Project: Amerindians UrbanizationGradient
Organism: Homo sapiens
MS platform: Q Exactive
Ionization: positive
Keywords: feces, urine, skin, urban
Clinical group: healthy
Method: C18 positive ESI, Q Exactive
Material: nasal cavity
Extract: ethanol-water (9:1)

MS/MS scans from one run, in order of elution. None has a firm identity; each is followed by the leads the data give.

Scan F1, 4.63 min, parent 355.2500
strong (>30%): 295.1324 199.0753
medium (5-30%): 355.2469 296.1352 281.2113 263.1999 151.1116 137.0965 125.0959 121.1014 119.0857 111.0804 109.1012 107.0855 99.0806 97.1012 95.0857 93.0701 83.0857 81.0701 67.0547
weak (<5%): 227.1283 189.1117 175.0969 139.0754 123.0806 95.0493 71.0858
Tentative composition C20H35O5+. This scan alone may not settle the call. Some main peaks are unassigned, so the spectrum may be mixed.

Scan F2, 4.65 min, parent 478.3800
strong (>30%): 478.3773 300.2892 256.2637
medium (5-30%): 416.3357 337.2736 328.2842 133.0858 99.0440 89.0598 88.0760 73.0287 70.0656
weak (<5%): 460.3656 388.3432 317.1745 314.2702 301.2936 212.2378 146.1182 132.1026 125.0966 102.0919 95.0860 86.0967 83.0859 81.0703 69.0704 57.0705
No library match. No confident formula. Low-mass fragments fit 146.1182 C7H16NO2+, 132.1026 C6H14NO2+, 125.0966 C8H13O+, 102.0919 C5H12NO+, 95.0860 C7H11+, 89.0598 C4H9O2+, 88.0760 C4H10NO+, 81.0703 C6H9+, 73.0287 C3H5O2+, 70.0656 C4H8N+, 69.0704 C5H9+, 57.0705 C4H9+.

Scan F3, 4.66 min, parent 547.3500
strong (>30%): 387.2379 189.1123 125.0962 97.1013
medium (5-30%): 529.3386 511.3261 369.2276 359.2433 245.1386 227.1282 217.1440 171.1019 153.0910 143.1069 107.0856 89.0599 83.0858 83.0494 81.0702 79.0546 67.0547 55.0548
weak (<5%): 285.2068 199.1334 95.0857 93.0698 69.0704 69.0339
Likely formula C28H50O10 ([M+H]+, ion C28H51O10+). Estimated probability 0.83.
Fragment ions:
m/z 55.0548 C4H7+
m/z 67.0547 C5H7+
m/z 79.0546 C6H7+
m/z 81.0702 C6H9+
m/z 83.0494 C5H7O+
m/z 83.0858 C6H11+
m/z 89.0599 C4H9O2+
m/z 97.1013 C7H13+
m/z 107.0856 C8H11+
m/z 125.0962 C8H13O+
m/z 143.1069 C8H15O2+
m/z 153.0910 C9H13O2+
m/z 171.1019 C9H15O3+
m/z 189.1123 C9H17O4+
m/z 217.1440 C11H21O4+
m/z 227.1282 C12H19O4+
m/z 245.1386 C12H21O5+
m/z 359.2433 C19H35O6+
m/z 369.2276 C20H33O6+
m/z 387.2379 C20H35O7+
m/z 511.3261 C28H47O8+ (2 H2O lost)
m/z 529.3386 C28H49O9+ (H2O lost)

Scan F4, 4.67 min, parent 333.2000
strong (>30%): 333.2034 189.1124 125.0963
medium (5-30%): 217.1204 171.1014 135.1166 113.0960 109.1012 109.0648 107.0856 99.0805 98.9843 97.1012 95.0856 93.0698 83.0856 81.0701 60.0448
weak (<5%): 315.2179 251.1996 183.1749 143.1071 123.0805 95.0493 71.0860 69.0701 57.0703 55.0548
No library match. No confident formula. Low-mass fragments fit 135.1166 C10H15+, 109.1012 C8H13+, 107.0856 C8H11+, 97.1012 C7H13+, 95.0856 C7H11+, 93.0698 C7H9+, 83.0856 C6H11+, 81.0701 C6H9+, 71.0860 C5H11+, 60.0448 C2H6NO+, 57.0703 C4H9+.

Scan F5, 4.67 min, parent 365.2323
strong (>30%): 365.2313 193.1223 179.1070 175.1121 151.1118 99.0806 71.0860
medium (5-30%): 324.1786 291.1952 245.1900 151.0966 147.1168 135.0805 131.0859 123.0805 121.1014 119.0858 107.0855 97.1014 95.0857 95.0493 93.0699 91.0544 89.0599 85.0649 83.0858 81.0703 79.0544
The ion is C21H33O5+. This scan alone may not settle the call. Estimated probability 0.94.
Fragment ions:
m/z 71.0860 C5H11+
m/z 79.0544 C6H7+
m/z 81.0703 C6H9+
m/z 83.0858 C6H11+
m/z 85.0649 C5H9O+
m/z 91.0544 C7H7+
m/z 93.0699 C7H9+
m/z 95.0493 C6H7O+
m/z 95.0857 C7H11+
m/z 97.1014 C7H13+
m/z 99.0806 C6H11O+
m/z 107.0855 C8H11+
m/z 119.0858 C9H11+
m/z 121.1014 C9H13+
m/z 123.0805 C8H11O+
m/z 131.0859 C10H11+
m/z 135.0805 C9H11O+
m/z 147.1168 C11H15+
m/z 151.0966 C6H15O4+
m/z 151.1118 C10H15O+
m/z 175.1121 C12H15O+
m/z 179.1070 C11H15O2+
m/z 193.1223 C12H17O2+
m/z 245.1900 C17H25O+
m/z 291.1952 C18H27O3+ (C3H6O2 lost)
m/z 365.2313 precursor

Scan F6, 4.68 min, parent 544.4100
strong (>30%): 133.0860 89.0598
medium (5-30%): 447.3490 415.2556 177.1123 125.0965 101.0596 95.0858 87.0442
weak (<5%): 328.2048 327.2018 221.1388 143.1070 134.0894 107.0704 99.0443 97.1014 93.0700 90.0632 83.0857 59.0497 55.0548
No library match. No confident formula. Low-mass fragments fit 125.0965 C8H13O+, 95.0858 C7H11+, 89.0598 C4H9O2+, 87.0442 C4H7O2+.

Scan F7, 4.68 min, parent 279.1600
strong (>30%): 279.1567 149.0235
medium (5-30%): 135.1171 133.1012 125.0597 123.1168 121.1012 109.1012 107.0859 99.0803 95.0857 93.0701 81.0701 71.0859 69.0702 67.0547 57.0704
weak (<5%): 261.2201 151.1120 147.1169 139.1115 137.0962 131.0858 125.0961 111.1171 111.0803 83.0857 79.0542
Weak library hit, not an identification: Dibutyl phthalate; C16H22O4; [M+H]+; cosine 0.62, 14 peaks. Tentative formulas, best first: C16H23O4+ (score 0.83, explains 97%). The first would be C16H22O4 as [M+H]+. Under C16H23O4+: main product ions: 151.1120 C10H15O+, 149.0235 C8H5O3+, 147.1169 C11H15+, 139.1115 C9H15O+, 137.0962 C9H13O+, 135.1171 C10H15+, 133.1012 C10H13+, 131.0858 C10H11+, 125.0961 C8H13O+, 125.0597 C7H9O2+, 123.1168 C9H15+, 121.1012 C9H13+, 111.1171 C8H15+, 111.0803 C7H11O+, 109.1012 C8H13+, 107.0859 C8H11+, 99.0803 C6H11O+, 95.0857 C7H11+, 93.0701 C7H9+, 83.0857 C6H11+, 81.0701 C6H9+, 79.0542 C6H7+, 71.0859 C5H11+, 69.0702 C5H9+, 67.0547 C5H7+, 57.0704 C4H9+. Neutral losses: C6H10O4 to 133.1012.

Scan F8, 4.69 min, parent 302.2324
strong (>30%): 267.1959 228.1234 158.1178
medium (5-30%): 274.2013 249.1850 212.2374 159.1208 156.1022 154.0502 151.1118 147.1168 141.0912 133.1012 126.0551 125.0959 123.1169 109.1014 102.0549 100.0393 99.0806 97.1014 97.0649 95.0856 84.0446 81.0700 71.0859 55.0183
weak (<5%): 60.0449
Tentative composition C16H32NO4+. Estimated probability 0.63.
Fragment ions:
m/z 55.0183 C3H3O+
m/z 71.0859 C5H11+
m/z 81.0700 C6H9+
m/z 95.0856 C7H11+
m/z 97.0649 C6H9O+
m/z 97.1014 C7H13+
m/z 99.0806 C6H11O+
m/z 109.1014 C8H13+
m/z 123.1169 C9H15+
m/z 125.0959 C8H13O+
m/z 133.1012 C10H13+
m/z 141.0912 C8H13O2+
m/z 147.1168 C11H15+
m/z 151.1118 C10H15O+
m/z 156.1022 C8H14NO2+
m/z 158.1178 C8H16NO2+
m/z 212.2374 C14H30N+ (C2H2O4 lost)
m/z 249.1850 C16H25O2+ (2 H2O + NH3 lost)
m/z 267.1959 C16H27O3+ (H2O + NH3 lost)
m/z 274.2013 C14H28NO4+ (C2H4 lost)

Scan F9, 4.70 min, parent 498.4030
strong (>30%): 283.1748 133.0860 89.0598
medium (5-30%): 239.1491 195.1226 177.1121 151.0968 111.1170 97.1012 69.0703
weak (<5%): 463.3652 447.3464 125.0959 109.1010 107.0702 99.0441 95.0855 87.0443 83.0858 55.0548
Tentative composition C25H56NO8+. Estimated probability 0.67.
Fragment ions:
m/z 69.0703 C5H9+
m/z 83.0858 C6H11+
m/z 87.0443 C4H7O2+
m/z 89.0598 C4H9O2+
m/z 95.0855 C7H11+
m/z 97.1012 C7H13+
m/z 111.1170 C8H15+
m/z 133.0860 C6H13O3+
m/z 151.0968 C6H15O4+
m/z 177.1121 C8H17O4+
m/z 195.1226 C8H19O5+
m/z 239.1491 C10H23O6+
m/z 283.1748 C12H27O7+
Structure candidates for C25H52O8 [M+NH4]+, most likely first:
OCCCCCCCCCCCCCOCCOCCOCCOCCOCCOCCO (in silico) (0.09)
CCCCCCCCCCCC(O)COCCOCCOCCOCCOCCOCCO (in silico) (0.03)
none of these (0.88)

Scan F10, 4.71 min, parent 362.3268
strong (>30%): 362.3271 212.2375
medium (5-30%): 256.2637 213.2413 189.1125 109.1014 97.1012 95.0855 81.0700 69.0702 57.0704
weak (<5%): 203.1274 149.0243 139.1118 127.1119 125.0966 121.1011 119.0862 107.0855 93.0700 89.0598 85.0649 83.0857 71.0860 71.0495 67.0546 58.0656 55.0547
Likely formula C20H43NO4 ([M+H]+, ion C20H44NO4+). This scan alone may not settle the call. Estimated probability 0.78.
Fragment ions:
m/z 57.0704 C4H9+
m/z 69.0702 C5H9+
m/z 81.0700 C6H9+
m/z 83.0857 C6H11+
m/z 93.0700 C7H9+
m/z 95.0855 C7H11+
m/z 97.1012 C7H13+
m/z 109.1014 C8H13+
m/z 121.1011 C9H13+
m/z 189.1125 C9H17O4+
m/z 212.2375 C14H30N+
m/z 256.2637 C16H34NO+
m/z 362.3271 precursor
Structure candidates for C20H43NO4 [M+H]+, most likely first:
CCCCCCCCCCCCN(CCOCCO)CCOCCO (0.45)
none of these (0.55)

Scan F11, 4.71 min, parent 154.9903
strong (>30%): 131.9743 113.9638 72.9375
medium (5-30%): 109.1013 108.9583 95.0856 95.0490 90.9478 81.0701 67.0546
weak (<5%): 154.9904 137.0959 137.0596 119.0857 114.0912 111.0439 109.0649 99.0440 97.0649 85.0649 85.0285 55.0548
Likely inorganic or metal-containing ion. Estimated probability 0.80.

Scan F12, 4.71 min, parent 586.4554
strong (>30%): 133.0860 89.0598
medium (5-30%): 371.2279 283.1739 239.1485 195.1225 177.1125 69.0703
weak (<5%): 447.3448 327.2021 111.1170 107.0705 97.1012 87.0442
Tentative composition C29H64NO10+. This scan alone may not settle the call. Estimated probability 0.73.
Fragment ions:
m/z 69.0703 C5H9+
m/z 89.0598 C4H9O2+
m/z 97.1012 C7H13+
m/z 133.0860 C6H13O3+
m/z 177.1125 C8H17O4+
m/z 195.1225 C8H19O5+
m/z 239.1485 C10H23O6+
m/z 283.1739 C12H27O7+
m/z 327.2021 C14H31O8+
m/z 371.2279 C16H35O9+

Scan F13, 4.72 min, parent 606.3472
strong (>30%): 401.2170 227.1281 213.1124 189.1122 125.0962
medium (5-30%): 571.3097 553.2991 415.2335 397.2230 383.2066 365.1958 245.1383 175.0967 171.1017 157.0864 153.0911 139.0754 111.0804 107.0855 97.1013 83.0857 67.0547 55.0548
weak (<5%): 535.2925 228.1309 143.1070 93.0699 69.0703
Tentative composition C29H52NO12+.
Fragment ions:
m/z 55.0548 C4H7+
m/z 67.0547 C5H7+
m/z 69.0703 C5H9+
m/z 83.0857 C6H11+
m/z 97.1013 C7H13+
m/z 107.0855 C8H11+
m/z 111.0804 C7H11O+
m/z 125.0962 C8H13O+
m/z 139.0754 C8H11O2+
m/z 143.1070 C8H15O2+
m/z 153.0911 C9H13O2+
m/z 157.0864 C8H13O3+
m/z 171.1017 C9H15O3+
m/z 175.0967 C8H15O4+
m/z 189.1122 C9H17O4+
m/z 213.1124 C11H17O4+
m/z 227.1281 C12H19O4+
m/z 245.1383 C12H21O5+
m/z 383.2066 C20H31O7+
m/z 397.2230 C21H33O7+
m/z 401.2170 C20H33O8+
m/z 415.2335 C21H35O8+
m/z 535.2925 C29H43O9+ (H9NO3 lost)
m/z 553.2991 C29H45O10+ (2 H2O + NH3 lost)
m/z 571.3097 C29H47O11+ (H2O + NH3 lost)

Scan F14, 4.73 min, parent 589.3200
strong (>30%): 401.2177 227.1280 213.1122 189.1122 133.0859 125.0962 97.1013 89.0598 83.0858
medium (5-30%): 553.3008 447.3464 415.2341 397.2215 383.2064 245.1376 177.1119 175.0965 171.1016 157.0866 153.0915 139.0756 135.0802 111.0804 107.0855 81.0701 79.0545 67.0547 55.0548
Tentative composition C29H49O12+.
Fragment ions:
m/z 55.0548 C4H7+
m/z 67.0547 C5H7+
m/z 79.0545 C6H7+
m/z 81.0701 C6H9+
m/z 83.0858 C6H11+
m/z 89.0598 C4H9O2+
m/z 97.1013 C7H13+
m/z 107.0855 C8H11+
m/z 111.0804 C7H11O+
m/z 125.0962 C8H13O+
m/z 133.0859 C6H13O3+
m/z 135.0802 C9H11O+
m/z 139.0756 C8H11O2+
m/z 153.0915 C9H13O2+
m/z 157.0866 C8H13O3+
m/z 171.1016 C9H15O3+
m/z 175.0965 C8H15O4+
m/z 177.1119 C8H17O4+
m/z 189.1122 C9H17O4+
m/z 213.1122 C11H17O4+
m/z 227.1280 C12H19O4+
m/z 245.1376 C12H21O5+
m/z 383.2064 C20H31O7+
m/z 397.2215 C21H33O7+
m/z 401.2177 C20H33O8+
m/z 415.2341 C21H35O8+
m/z 553.3008 C29H45O10+ (2 H2O lost)

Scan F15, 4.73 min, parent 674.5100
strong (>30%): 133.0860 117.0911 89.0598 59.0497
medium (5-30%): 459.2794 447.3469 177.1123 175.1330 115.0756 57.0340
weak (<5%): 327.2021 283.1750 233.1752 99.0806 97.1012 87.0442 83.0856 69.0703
[M+NH4]+ of C33H68O12, probably PPG (11), CC(O)COC(C)COC(C)COC(C)COC(C)COC(C)COC(C)COC(C)COC(C)COC(C)COC(C)CO. Estimated probability 0.88.
Fragment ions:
m/z 57.0340 C3H5O+
m/z 59.0497 C3H7O+
m/z 87.0442 C4H7O2+
m/z 89.0598 C4H9O2+ (piece *COC(C)CO)
m/z 115.0756 C6H11O2+
m/z 117.0911 C6H13O2+
m/z 133.0860 C6H13O3+
m/z 175.1330 C9H19O3+
m/z 177.1123 C8H17O4+
m/z 459.2794 C20H43O11+
Structure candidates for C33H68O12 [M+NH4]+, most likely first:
PPG (11), CC(O)COC(C)COC(C)COC(C)COC(C)COC(C)COC(C)COC(C)COC(C)COC(C)COC(C)CO (0.88)
none of these (0.12)

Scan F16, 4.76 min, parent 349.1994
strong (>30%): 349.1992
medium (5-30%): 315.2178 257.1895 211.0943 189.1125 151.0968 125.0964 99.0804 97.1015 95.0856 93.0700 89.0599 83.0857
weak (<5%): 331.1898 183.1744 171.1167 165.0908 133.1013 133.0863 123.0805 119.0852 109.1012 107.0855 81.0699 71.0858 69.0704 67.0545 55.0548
Tentative composition C20H29O5+. This scan alone may not settle the call. Estimated probability 0.78.
Fragment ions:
m/z 55.0548 C4H7+
m/z 67.0545 C5H7+
m/z 69.0704 C5H9+
m/z 71.0858 C5H11+
m/z 81.0699 C6H9+
m/z 83.0857 C6H11+
m/z 93.0700 C7H9+
m/z 95.0856 C7H11+
m/z 97.1015 C7H13+
m/z 99.0804 C6H11O+
m/z 107.0855 C8H11+
m/z 109.1012 C8H13+
m/z 119.0852 C9H11+
m/z 123.0805 C8H11O+
m/z 125.0964 C8H13O+
m/z 133.1013 C10H13+
m/z 151.0968 C6H15O4+
m/z 165.0908 C10H13O2+
m/z 171.1167 C13H15+
m/z 183.1744 C12H23O+
m/z 189.1125 C9H17O4+
m/z 257.1895 C18H25O+ (C2H4O4 lost)
m/z 331.1898 C20H27O4+ (H2O lost)
m/z 349.1992 precursor

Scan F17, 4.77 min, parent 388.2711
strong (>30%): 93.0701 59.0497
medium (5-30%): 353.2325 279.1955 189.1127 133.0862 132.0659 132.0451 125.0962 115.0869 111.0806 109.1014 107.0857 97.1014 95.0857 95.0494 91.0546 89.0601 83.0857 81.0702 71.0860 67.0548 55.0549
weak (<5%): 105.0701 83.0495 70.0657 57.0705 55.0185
Likely formula C20H34O6 ([M+NH4]+, ion C20H38NO6+). Estimated probability 0.83.
Fragment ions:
m/z 55.0185 C3H3O+
m/z 55.0549 C4H7+
m/z 57.0705 C4H9+
m/z 59.0497 C3H7O+
m/z 67.0548 C5H7+
m/z 71.0860 C5H11+
m/z 81.0702 C6H9+
m/z 83.0495 C5H7O+
m/z 83.0857 C6H11+
m/z 89.0601 C4H9O2+
m/z 91.0546 C7H7+
m/z 93.0701 C7H9+
m/z 95.0494 C6H7O+
m/z 95.0857 C7H11+
m/z 97.1014 C7H13+
m/z 105.0701 C8H9+
m/z 107.0857 C8H11+
m/z 109.1014 C8H13+
m/z 111.0806 C7H11O+
m/z 125.0962 C8H13O+
m/z 133.0862 C6H13O3+
m/z 189.1127 C9H17O4+
m/z 279.1955 C17H27O3+
m/z 353.2325 C20H33O5+ (H2O + NH3 lost)

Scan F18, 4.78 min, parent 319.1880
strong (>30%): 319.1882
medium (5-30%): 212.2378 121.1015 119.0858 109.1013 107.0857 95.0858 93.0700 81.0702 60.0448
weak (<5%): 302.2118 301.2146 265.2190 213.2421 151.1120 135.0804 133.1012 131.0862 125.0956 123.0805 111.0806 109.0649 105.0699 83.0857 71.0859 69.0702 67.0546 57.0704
Likely formula C17H28O4 ([M+Na]+, ion C17H28NaO4+). Estimated probability 0.95.
Fragment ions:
m/z 57.0704 C4H9+
m/z 67.0546 C5H7+
m/z 69.0702 C5H9+
m/z 71.0859 C5H11+
m/z 81.0702 C6H9+
m/z 83.0857 C6H11+
m/z 93.0700 C7H9+
m/z 95.0858 C7H11+
m/z 105.0699 C8H9+
m/z 107.0857 C8H11+
m/z 109.0649 C7H9O+
m/z 109.1013 C8H13+
m/z 111.0806 C7H11O+
m/z 119.0858 C9H11+
m/z 121.1015 C9H13+
m/z 123.0805 C8H11O+
m/z 125.0956 C8H13O+
m/z 131.0862 C10H11+
m/z 133.1012 C10H13+
m/z 135.0804 C9H11O+
m/z 151.1120 C10H15O+
m/z 319.1882 precursor

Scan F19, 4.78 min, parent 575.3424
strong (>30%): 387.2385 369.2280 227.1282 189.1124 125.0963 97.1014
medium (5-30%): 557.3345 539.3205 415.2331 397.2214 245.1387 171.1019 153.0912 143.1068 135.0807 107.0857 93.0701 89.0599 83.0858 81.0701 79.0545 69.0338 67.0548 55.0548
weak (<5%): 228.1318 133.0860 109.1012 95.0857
Tentative composition C29H51O11+.
Fragment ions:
m/z 55.0548 C4H7+
m/z 67.0548 C5H7+
m/z 69.0338 C4H5O+
m/z 79.0545 C6H7+
m/z 81.0701 C6H9+
m/z 83.0858 C6H11+
m/z 89.0599 C4H9O2+
m/z 93.0701 C7H9+
m/z 95.0857 C7H11+
m/z 97.1014 C7H13+
m/z 107.0857 C8H11+
m/z 109.1012 C8H13+
m/z 125.0963 C8H13O+
m/z 133.0860 C6H13O3+
m/z 135.0807 C9H11O+
m/z 143.1068 C8H15O2+
m/z 153.0912 C9H13O2+
m/z 171.1019 C9H15O3+
m/z 189.1124 C9H17O4+
m/z 227.1282 C12H19O4+
m/z 245.1387 C12H21O5+
m/z 369.2280 C20H33O6+
m/z 387.2385 C20H35O7+
m/z 397.2214 C21H33O7+
m/z 415.2331 C21H35O8+
m/z 539.3205 C29H47O9+ (2 H2O lost)
m/z 557.3345 C29H49O10+ (H2O lost)
